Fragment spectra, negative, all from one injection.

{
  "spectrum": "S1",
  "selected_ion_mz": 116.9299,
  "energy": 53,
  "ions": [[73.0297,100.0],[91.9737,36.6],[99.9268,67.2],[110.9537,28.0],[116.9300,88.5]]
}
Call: Reads as inorganic or metal-containing ion. (p = 0.65) The spectrum may be mixed. Eluted at 10.5 min.

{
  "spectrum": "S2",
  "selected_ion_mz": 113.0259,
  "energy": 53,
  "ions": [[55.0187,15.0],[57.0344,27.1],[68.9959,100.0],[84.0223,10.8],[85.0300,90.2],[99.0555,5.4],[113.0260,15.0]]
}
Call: Unknown. The spectrum may be mixed. Eluted at 10.5 min.

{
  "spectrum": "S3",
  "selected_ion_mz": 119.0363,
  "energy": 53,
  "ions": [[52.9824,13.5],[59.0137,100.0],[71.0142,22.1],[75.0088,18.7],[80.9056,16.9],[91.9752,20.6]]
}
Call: The ion at 59.0137 would be the monomer if this is a proton-bound dimer. Eluted at 10.5 min.

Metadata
Organism or sample type: Rattus norvegicus
Mass spectrometer: Thermo Q Exactive Orbitrap
This injection: health: control (group housed); material: serum; treatment: vehicle (saline); time: 3 weeks treatment; group: Control; chromatography: HILIC; SeQuant ZIC-HILIC (150 x 2.1mm,5um)
Dataset: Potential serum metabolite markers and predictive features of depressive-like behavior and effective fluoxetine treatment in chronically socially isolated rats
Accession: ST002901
